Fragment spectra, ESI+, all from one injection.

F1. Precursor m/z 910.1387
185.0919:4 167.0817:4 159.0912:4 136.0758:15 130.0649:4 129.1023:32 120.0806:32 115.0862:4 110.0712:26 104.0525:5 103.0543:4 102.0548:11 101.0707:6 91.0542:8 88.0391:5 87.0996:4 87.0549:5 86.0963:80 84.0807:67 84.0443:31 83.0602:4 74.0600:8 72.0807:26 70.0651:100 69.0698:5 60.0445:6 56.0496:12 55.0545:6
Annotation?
Fragments with one fitting formula: 136.0758 C8H10NO+, 129.1023 C6H13N2O+, 120.0806 C8H10N+, 110.0712 C5H8N3+, 102.0548 C4H8NO2+, 101.0707 C4H9N2O+, 91.0542 C7H7+, 87.0549 C3H7N2O+, 86.0963 C5H12N+, 84.0807 C5H10N+, 84.0443 C4H6NO+, 74.0600 C3H8NO+, 72.0807 C4H10N+, 70.0651 C4H8N+, 69.0698 C5H9+, 60.0445 C2H6NO+, 56.0496 C3H6N+, 55.0545 C4H7+. Commonly read as 120.0806 (phenylalanine immonium), 110.0712 (histidine immonium), 86.0963 (leucine or isoleucine immonium), though other structures fit. No confident formula. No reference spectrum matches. Elutes at 5.0 min.

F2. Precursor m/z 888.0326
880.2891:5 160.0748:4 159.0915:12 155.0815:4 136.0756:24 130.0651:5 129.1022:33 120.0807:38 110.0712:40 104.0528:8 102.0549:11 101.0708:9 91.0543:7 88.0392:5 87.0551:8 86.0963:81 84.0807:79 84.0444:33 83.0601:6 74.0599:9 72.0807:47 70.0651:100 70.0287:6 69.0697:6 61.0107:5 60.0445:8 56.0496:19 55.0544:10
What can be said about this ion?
Fragments with one fitting formula: 159.0915 C10H11N2+, 136.0756 C8H10NO+, 129.1022 C6H13N2O+, 120.0807 C8H10N+, 110.0712 C5H8N3+, 102.0549 C4H8NO2+, 101.0708 C4H9N2O+, 91.0543 C7H7+, 87.0551 C3H7N2O+, 86.0963 C5H12N+, 84.0807 C5H10N+, 84.0444 C4H6NO+, 83.0601 C4H7N2+, 74.0599 C3H8NO+, 72.0807 C4H10N+, 70.0651 C4H8N+, 70.0287 C3H4NO+, 69.0697 C5H9+, 60.0445 C2H6NO+, 56.0496 C3H6N+, 55.0544 C4H7+. Commonly read as 136.0756 (tyrosine immonium), 120.0807 (phenylalanine immonium), 110.0712 (histidine immonium), though other structures fit. No confident formula. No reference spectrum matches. Elutes at 5.0 min.

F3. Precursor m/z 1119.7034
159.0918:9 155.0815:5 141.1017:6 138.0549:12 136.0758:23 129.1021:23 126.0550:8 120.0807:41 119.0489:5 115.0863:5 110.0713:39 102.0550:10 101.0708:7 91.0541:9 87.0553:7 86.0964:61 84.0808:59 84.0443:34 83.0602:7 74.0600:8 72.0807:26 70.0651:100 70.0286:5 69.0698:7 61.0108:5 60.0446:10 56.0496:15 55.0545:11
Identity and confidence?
Fragments with one fitting formula: 159.0918 C10H11N2+, 138.0549 C7H8NO2+, 136.0758 C8H10NO+, 129.1021 C6H13N2O+, 126.0550 C6H8NO2+, 120.0807 C8H10N+, 110.0713 C5H8N3+, 102.0550 C4H8NO2+, 101.0708 C4H9N2O+, 91.0541 C7H7+, 87.0553 C3H7N2O+, 86.0964 C5H12N+, 84.0808 C5H10N+, 84.0443 C4H6NO+, 83.0602 C4H7N2+, 74.0600 C3H8NO+, 72.0807 C4H10N+, 70.0651 C4H8N+, 69.0698 C5H9+, 60.0446 C2H6NO+, 56.0496 C3H6N+, 55.0545 C4H7+. Commonly read as 136.0758 (tyrosine immonium), 120.0807 (phenylalanine immonium), 110.0713 (histidine immonium), though other structures fit. No confident formula. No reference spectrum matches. Elutes at 5.1 min.

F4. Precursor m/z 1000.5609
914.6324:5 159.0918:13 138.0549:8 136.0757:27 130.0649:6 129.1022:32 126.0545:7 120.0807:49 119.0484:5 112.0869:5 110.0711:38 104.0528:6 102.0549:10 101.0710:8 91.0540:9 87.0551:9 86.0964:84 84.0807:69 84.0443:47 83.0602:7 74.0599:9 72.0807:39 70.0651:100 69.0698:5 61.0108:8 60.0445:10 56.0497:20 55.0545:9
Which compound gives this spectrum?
Fragments with one fitting formula: 159.0918 C10H11N2+, 138.0549 C7H8NO2+, 136.0757 C8H10NO+, 130.0649 C9H8N+, 129.1022 C6H13N2O+, 126.0545 C6H8NO2+, 120.0807 C8H10N+, 112.0869 C5H10N3+, 110.0711 C5H8N3+, 102.0549 C4H8NO2+, 101.0710 C4H9N2O+, 91.0540 C7H7+, 87.0551 C3H7N2O+, 86.0964 C5H12N+, 84.0807 C5H10N+, 84.0443 C4H6NO+, 83.0602 C4H7N2+, 74.0599 C3H8NO+, 72.0807 C4H10N+, 70.0651 C4H8N+, 69.0698 C5H9+, 60.0445 C2H6NO+, 56.0497 C3H6N+, 55.0545 C4H7+. Commonly read as 136.0757 (tyrosine immonium), 120.0807 (phenylalanine immonium), 110.0711 (histidine immonium), though other structures fit. No confident formula. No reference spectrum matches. Elutes at 5.1 min.

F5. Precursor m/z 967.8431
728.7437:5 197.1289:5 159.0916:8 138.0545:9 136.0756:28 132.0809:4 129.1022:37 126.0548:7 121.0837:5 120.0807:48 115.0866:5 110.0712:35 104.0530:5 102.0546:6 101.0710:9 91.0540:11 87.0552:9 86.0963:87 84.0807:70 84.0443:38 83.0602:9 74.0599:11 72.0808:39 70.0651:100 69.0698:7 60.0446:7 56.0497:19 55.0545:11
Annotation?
Fragments with one fitting formula: 159.0916 C10H11N2+, 138.0545 C7H8NO2+, 136.0756 C8H10NO+, 129.1022 C6H13N2O+, 126.0548 C6H8NO2+, 120.0807 C8H10N+, 110.0712 C5H8N3+, 102.0546 C4H8NO2+, 101.0710 C4H9N2O+, 91.0540 C7H7+, 87.0552 C3H7N2O+, 86.0963 C5H12N+, 84.0807 C5H10N+, 84.0443 C4H6NO+, 83.0602 C4H7N2+, 74.0599 C3H8NO+, 72.0808 C4H10N+, 70.0651 C4H8N+, 69.0698 C5H9+, 60.0446 C2H6NO+, 56.0497 C3H6N+, 55.0545 C4H7+. Commonly read as 136.0756 (tyrosine immonium), 120.0807 (phenylalanine immonium), 110.0712 (histidine immonium), though other structures fit. No confident formula. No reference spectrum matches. Elutes at 5.1 min.

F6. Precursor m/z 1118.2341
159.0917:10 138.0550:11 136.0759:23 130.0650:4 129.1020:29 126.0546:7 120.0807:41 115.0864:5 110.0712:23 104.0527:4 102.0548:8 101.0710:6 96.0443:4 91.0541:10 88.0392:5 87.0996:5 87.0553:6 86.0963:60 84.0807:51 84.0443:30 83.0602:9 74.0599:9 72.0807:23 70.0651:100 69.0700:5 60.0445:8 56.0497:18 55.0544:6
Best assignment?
Fragments with one fitting formula: 159.0917 C10H11N2+, 138.0550 C7H8NO2+, 136.0759 C8H10NO+, 129.1020 C6H13N2O+, 126.0546 C6H8NO2+, 120.0807 C8H10N+, 110.0712 C5H8N3+, 102.0548 C4H8NO2+, 101.0710 C4H9N2O+, 91.0541 C7H7+, 88.0392 C3H6NO2+, 87.0553 C3H7N2O+, 86.0963 C5H12N+, 84.0807 C5H10N+, 84.0443 C4H6NO+, 83.0602 C4H7N2+, 74.0599 C3H8NO+, 72.0807 C4H10N+, 70.0651 C4H8N+, 69.0700 C5H9+, 60.0445 C2H6NO+, 56.0497 C3H6N+, 55.0544 C4H7+. Commonly read as 136.0759 (tyrosine immonium), 120.0807 (phenylalanine immonium), 110.0712 (histidine immonium), though other structures fit. No confident formula. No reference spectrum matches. Elutes at 5.1 min.

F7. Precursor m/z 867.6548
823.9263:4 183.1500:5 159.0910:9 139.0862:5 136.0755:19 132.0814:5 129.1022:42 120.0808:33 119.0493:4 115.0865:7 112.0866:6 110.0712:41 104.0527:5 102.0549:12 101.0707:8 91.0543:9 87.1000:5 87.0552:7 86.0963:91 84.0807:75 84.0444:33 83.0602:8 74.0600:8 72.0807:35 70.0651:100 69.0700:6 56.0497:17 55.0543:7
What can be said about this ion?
Fragments with one fitting formula: 159.0910 C10H11N2+, 136.0755 C8H10NO+, 129.1022 C6H13N2O+, 120.0808 C8H10N+, 115.0865 C5H11N2O+, 112.0866 C5H10N3+, 110.0712 C5H8N3+, 102.0549 C4H8NO2+, 101.0707 C4H9N2O+, 91.0543 C7H7+, 87.0552 C3H7N2O+, 86.0963 C5H12N+, 84.0807 C5H10N+, 84.0444 C4H6NO+, 83.0602 C4H7N2+, 74.0600 C3H8NO+, 72.0807 C4H10N+, 70.0651 C4H8N+, 69.0700 C5H9+, 56.0497 C3H6N+, 55.0543 C4H7+. Commonly read as 136.0755 (tyrosine immonium), 120.0808 (phenylalanine immonium), 110.0712 (histidine immonium), though other structures fit. No confident formula. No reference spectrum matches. Elutes at 5.1 min.

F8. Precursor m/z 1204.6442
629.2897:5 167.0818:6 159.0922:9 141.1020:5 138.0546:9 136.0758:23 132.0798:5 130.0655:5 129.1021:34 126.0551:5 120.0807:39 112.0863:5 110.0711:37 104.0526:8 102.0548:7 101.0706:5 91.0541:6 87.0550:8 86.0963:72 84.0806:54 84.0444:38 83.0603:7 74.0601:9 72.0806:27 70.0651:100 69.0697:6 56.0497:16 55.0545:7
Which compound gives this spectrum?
Fragments with one fitting formula: 167.0818 C8H11N2O2+, 141.1020 C7H13N2O+, 138.0546 C7H8NO2+, 136.0758 C8H10NO+, 129.1021 C6H13N2O+, 126.0551 C6H8NO2+, 120.0807 C8H10N+, 112.0863 C5H10N3+, 110.0711 C5H8N3+, 102.0548 C4H8NO2+, 101.0706 C4H9N2O+, 91.0541 C7H7+, 87.0550 C3H7N2O+, 86.0963 C5H12N+, 84.0806 C5H10N+, 84.0444 C4H6NO+, 83.0603 C4H7N2+, 74.0601 C3H8NO+, 72.0806 C4H10N+, 70.0651 C4H8N+, 69.0697 C5H9+, 56.0497 C3H6N+, 55.0545 C4H7+. Commonly read as 136.0758 (tyrosine immonium), 120.0807 (phenylalanine immonium), 110.0711 (histidine immonium), though other structures fit. No confident formula. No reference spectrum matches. Elutes at 5.1 min.

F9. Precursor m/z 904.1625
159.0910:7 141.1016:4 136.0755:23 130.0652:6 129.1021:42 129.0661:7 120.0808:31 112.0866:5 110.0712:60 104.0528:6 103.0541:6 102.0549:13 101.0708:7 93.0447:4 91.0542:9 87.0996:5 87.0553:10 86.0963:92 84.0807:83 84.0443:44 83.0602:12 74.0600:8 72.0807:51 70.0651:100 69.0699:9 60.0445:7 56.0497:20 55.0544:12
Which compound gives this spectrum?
Fragments with one fitting formula: 159.0910 C10H11N2+, 136.0755 C8H10NO+, 130.0652 C9H8N+, 129.1021 C6H13N2O+, 129.0661 C5H9N2O2+, 120.0808 C8H10N+, 112.0866 C5H10N3+, 110.0712 C5H8N3+, 103.0541 C8H7+, 102.0549 C4H8NO2+, 101.0708 C4H9N2O+, 91.0542 C7H7+, 87.0553 C3H7N2O+, 86.0963 C5H12N+, 84.0807 C5H10N+, 84.0443 C4H6NO+, 83.0602 C4H7N2+, 74.0600 C3H8NO+, 72.0807 C4H10N+, 70.0651 C4H8N+, 69.0699 C5H9+, 60.0445 C2H6NO+, 56.0497 C3H6N+, 55.0544 C4H7+. Commonly read as 136.0755 (tyrosine immonium), 120.0808 (phenylalanine immonium), 110.0712 (histidine immonium), though other structures fit. No confident formula. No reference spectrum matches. Elutes at 5.1 min.

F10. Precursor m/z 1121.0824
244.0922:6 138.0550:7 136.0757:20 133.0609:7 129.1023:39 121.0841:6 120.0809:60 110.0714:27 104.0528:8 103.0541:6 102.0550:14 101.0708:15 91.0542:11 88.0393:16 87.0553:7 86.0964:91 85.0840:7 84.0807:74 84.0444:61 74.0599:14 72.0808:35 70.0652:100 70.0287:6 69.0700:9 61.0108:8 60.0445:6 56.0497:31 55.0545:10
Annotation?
Fragments with one fitting formula: 138.0550 C7H8NO2+, 136.0757 C8H10NO+, 129.1023 C6H13N2O+, 120.0809 C8H10N+, 110.0714 C5H8N3+, 103.0541 C8H7+, 102.0550 C4H8NO2+, 101.0708 C4H9N2O+, 91.0542 C7H7+, 88.0393 C3H6NO2+, 87.0553 C3H7N2O+, 86.0964 C5H12N+, 84.0807 C5H10N+, 84.0444 C4H6NO+, 74.0599 C3H8NO+, 72.0808 C4H10N+, 70.0652 C4H8N+, 70.0287 C3H4NO+, 69.0700 C5H9+, 60.0445 C2H6NO+, 56.0497 C3H6N+, 55.0545 C4H7+. Commonly read as 136.0757 (tyrosine immonium), 120.0809 (phenylalanine immonium), 110.0714 (histidine immonium), though other structures fit. No confident formula. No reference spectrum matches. Elutes at 5.1 min.

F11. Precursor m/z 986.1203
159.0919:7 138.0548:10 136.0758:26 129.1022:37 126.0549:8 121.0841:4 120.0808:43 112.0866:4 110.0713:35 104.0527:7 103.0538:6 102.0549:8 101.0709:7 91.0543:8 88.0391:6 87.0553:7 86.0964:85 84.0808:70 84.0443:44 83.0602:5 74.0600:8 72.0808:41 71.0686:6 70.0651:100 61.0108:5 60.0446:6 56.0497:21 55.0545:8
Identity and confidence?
Fragments with one fitting formula: 159.0919 C10H11N2+, 138.0548 C7H8NO2+, 136.0758 C8H10NO+, 129.1022 C6H13N2O+, 126.0549 C6H8NO2+, 120.0808 C8H10N+, 110.0713 C5H8N3+, 103.0538 C8H7+, 102.0549 C4H8NO2+, 101.0709 C4H9N2O+, 91.0543 C7H7+, 88.0391 C3H6NO2+, 87.0553 C3H7N2O+, 86.0964 C5H12N+, 84.0808 C5H10N+, 84.0443 C4H6NO+, 83.0602 C4H7N2+, 74.0600 C3H8NO+, 72.0808 C4H10N+, 70.0651 C4H8N+, 60.0446 C2H6NO+, 56.0497 C3H6N+, 55.0545 C4H7+. Commonly read as 136.0758 (tyrosine immonium), 120.0808 (phenylalanine immonium), 110.0713 (histidine immonium), though other structures fit. No confident formula. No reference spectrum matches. Elutes at 5.2 min.

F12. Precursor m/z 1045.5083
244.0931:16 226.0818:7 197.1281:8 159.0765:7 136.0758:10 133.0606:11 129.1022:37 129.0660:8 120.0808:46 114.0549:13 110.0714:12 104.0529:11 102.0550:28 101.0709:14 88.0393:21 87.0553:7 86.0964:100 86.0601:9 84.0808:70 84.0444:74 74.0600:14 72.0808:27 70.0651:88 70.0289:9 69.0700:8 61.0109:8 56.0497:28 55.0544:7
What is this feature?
Likely formula C26H41NO7S ([2M+Na]+, ion C52H82N2NaO14S2+). Class: Steroids and steroid derivatives. This ion alone may not settle the call. (p = 0.72). Elutes at 5.2 min.
Peak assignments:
55.0544 C4H7+
56.0497 C3H6N+
61.0109 C2H5S+
69.0700 C5H9+
70.0289 C3H4NO+
70.0651 C4H8N+
72.0808 C4H10N+
74.0600 C3H8NO+
84.0444 C4H6NO+
84.0808 C5H10N+
86.0601 C4H8NO+
86.0964 C5H12N+
87.0553 C3H7N2O+
88.0393 C3H6NO2+
101.0709 C4H9N2O+
102.0550 C4H8NO2+
104.0529 C4H10NS+
114.0549 C5H8NO2+
120.0808 C8H10N+
129.0660 C5H9N2O2+
129.1022 C6H13N2O+
133.0606 C4H9N2O3+
136.0758 C8H10NO+
159.0765 C6H11N2O3+
197.1281 C10H17N2O2+

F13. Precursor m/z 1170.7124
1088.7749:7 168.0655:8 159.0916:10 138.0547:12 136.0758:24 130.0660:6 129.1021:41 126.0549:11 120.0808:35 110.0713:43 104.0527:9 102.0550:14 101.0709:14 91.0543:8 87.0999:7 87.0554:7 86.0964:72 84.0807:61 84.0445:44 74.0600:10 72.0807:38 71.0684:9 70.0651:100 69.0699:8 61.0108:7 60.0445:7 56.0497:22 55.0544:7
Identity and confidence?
Fragments with one fitting formula: 168.0655 C8H10NO3+, 159.0916 C10H11N2+, 138.0547 C7H8NO2+, 136.0758 C8H10NO+, 129.1021 C6H13N2O+, 126.0549 C6H8NO2+, 120.0808 C8H10N+, 110.0713 C5H8N3+, 102.0550 C4H8NO2+, 101.0709 C4H9N2O+, 91.0543 C7H7+, 87.0554 C3H7N2O+, 86.0964 C5H12N+, 84.0807 C5H10N+, 84.0445 C4H6NO+, 74.0600 C3H8NO+, 72.0807 C4H10N+, 70.0651 C4H8N+, 69.0699 C5H9+, 60.0445 C2H6NO+, 56.0497 C3H6N+, 55.0544 C4H7+. Commonly read as 136.0758 (tyrosine immonium), 120.0808 (phenylalanine immonium), 110.0713 (histidine immonium), though other structures fit. No confident formula. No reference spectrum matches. Elutes at 5.2 min.

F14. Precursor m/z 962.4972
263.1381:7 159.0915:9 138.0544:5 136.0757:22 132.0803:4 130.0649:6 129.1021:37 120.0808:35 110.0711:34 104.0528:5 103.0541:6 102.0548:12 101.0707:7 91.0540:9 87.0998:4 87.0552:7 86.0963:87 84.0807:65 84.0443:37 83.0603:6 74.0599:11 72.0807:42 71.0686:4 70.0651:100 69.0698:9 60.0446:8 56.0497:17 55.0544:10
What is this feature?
Fragments with one fitting formula: 159.0915 C10H11N2+, 136.0757 C8H10NO+, 130.0649 C9H8N+, 129.1021 C6H13N2O+, 120.0808 C8H10N+, 110.0711 C5H8N3+, 103.0541 C8H7+, 102.0548 C4H8NO2+, 101.0707 C4H9N2O+, 91.0540 C7H7+, 87.0552 C3H7N2O+, 86.0963 C5H12N+, 84.0807 C5H10N+, 84.0443 C4H6NO+, 83.0603 C4H7N2+, 74.0599 C3H8NO+, 72.0807 C4H10N+, 70.0651 C4H8N+, 69.0698 C5H9+, 60.0446 C2H6NO+, 56.0497 C3H6N+, 55.0544 C4H7+. Commonly read as 136.0757 (tyrosine immonium), 120.0808 (phenylalanine immonium), 110.0711 (histidine immonium), though other structures fit. No confident formula. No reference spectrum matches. Elutes at 5.2 min.

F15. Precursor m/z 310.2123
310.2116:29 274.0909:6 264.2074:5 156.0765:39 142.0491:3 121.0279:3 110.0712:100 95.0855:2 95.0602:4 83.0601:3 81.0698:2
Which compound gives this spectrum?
Tentatively C10:0 N-Acyl Histidine, CCCCCCCCCC(=O)NC(Cc1cnc[nH]1)C(=O)O (C16H27N3O3, [M+H]+). Class: Carboxylic acids and derivatives. (p = 0.60). Elutes at 5.2 min.
Structure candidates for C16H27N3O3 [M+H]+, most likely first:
C10:0 N-Acyl Histidine, CCCCCCCCCC(=O)NC(Cc1cnc[nH]1)C(=O)O, p=60%
something else, p=40%
Peak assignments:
110.0712 C5H8N3+
156.0765 C6H10N3O2+
264.2074 C15H26N3O+ (CH2O2 lost)
310.2116 C16H28N3O3+ precursor

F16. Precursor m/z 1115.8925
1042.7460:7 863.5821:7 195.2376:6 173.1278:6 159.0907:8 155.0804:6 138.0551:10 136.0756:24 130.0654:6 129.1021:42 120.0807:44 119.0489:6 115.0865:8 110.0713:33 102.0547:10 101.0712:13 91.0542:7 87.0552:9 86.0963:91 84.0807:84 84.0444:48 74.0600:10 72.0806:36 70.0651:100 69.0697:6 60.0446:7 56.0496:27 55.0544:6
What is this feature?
Fragments with one fitting formula: 138.0551 C7H8NO2+, 136.0756 C8H10NO+, 130.0654 C9H8N+, 129.1021 C6H13N2O+, 120.0807 C8H10N+, 115.0865 C5H11N2O+, 110.0713 C5H8N3+, 102.0547 C4H8NO2+, 101.0712 C4H9N2O+, 91.0542 C7H7+, 87.0552 C3H7N2O+, 86.0963 C5H12N+, 84.0807 C5H10N+, 84.0444 C4H6NO+, 74.0600 C3H8NO+, 72.0806 C4H10N+, 70.0651 C4H8N+, 69.0697 C5H9+, 60.0446 C2H6NO+, 56.0496 C3H6N+, 55.0544 C4H7+. Commonly read as 136.0756 (tyrosine immonium), 120.0807 (phenylalanine immonium), 110.0713 (histidine immonium), though other structures fit. No confident formula. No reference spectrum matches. Elutes at 5.2 min.

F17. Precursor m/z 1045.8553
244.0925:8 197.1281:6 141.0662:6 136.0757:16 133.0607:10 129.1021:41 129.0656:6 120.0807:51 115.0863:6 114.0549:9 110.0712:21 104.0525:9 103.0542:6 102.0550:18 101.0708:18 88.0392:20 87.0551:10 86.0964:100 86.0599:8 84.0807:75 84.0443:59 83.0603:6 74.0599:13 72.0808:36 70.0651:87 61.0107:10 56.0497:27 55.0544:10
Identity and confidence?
Fragments with one fitting formula: 141.0662 C6H9N2O2+, 136.0757 C8H10NO+, 129.1021 C6H13N2O+, 129.0656 C5H9N2O2+, 120.0807 C8H10N+, 115.0863 C5H11N2O+, 114.0549 C5H8NO2+, 110.0712 C5H8N3+, 103.0542 C8H7+, 102.0550 C4H8NO2+, 101.0708 C4H9N2O+, 88.0392 C3H6NO2+, 87.0551 C3H7N2O+, 86.0964 C5H12N+, 86.0599 C4H8NO+, 84.0807 C5H10N+, 84.0443 C4H6NO+, 83.0603 C4H7N2+, 74.0599 C3H8NO+, 72.0808 C4H10N+, 70.0651 C4H8N+, 56.0497 C3H6N+, 55.0544 C4H7+. Commonly read as 136.0757 (tyrosine immonium), 120.0807 (phenylalanine immonium), 110.0712 (histidine immonium), though other structures fit. No confident formula. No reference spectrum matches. Elutes at 5.2 min.

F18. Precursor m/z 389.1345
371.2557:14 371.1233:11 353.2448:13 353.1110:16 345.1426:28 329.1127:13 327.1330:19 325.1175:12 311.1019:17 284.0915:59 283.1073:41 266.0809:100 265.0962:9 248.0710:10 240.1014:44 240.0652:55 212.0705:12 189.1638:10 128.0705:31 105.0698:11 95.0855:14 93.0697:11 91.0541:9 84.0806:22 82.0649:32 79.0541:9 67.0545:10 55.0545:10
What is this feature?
Tentative composition C19H21N2O7+. (p = 0.85). Elutes at 5.2 min.
Peak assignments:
55.0545 C4H7+
67.0545 C5H7+
79.0541 C6H7+
82.0649 C5H8N+
84.0806 C5H10N+
91.0541 C7H7+
93.0697 C7H9+
95.0855 C7H11+
105.0698 C8H9+
128.0705 C6H10NO2+
212.0705 C13H10NO2+
240.0652 C14H10NO3+
240.1014 C15H14NO2+
248.0710 C16H10NO2+
265.0962 C16H13N2O2+
266.0809 C16H12NO3+
283.1073 C16H15N2O3+
284.0915 C16H14NO4+
311.1019 C17H15N2O4+ (C2H6O3 lost)
325.1175 C18H17N2O4+ (CH2O2 + H2O lost)
327.1330 C18H19N2O4+ (CH2O3 lost)
329.1127 C17H17N2O5+ (C2H4O2 lost)
371.1233 C19H19N2O6+ (H2O lost)

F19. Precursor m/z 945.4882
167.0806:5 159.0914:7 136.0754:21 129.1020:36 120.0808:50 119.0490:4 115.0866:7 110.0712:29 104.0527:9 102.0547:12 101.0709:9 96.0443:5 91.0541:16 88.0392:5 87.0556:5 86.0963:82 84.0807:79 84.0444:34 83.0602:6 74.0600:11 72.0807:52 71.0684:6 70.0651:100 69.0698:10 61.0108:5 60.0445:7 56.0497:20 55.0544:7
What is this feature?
Fragments with one fitting formula: 159.0914 C10H11N2+, 136.0754 C8H10NO+, 129.1020 C6H13N2O+, 120.0808 C8H10N+, 115.0866 C5H11N2O+, 110.0712 C5H8N3+, 102.0547 C4H8NO2+, 101.0709 C4H9N2O+, 91.0541 C7H7+, 88.0392 C3H6NO2+, 86.0963 C5H12N+, 84.0807 C5H10N+, 84.0444 C4H6NO+, 83.0602 C4H7N2+, 74.0600 C3H8NO+, 72.0807 C4H10N+, 70.0651 C4H8N+, 69.0698 C5H9+, 60.0445 C2H6NO+, 56.0497 C3H6N+, 55.0544 C4H7+. Commonly read as 136.0754 (tyrosine immonium), 120.0808 (phenylalanine immonium), 110.0712 (histidine immonium), though other structures fit. No confident formula. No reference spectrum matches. Elutes at 5.3 min.

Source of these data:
Source: Mus musculus
Instrument: Q Exactive
Study: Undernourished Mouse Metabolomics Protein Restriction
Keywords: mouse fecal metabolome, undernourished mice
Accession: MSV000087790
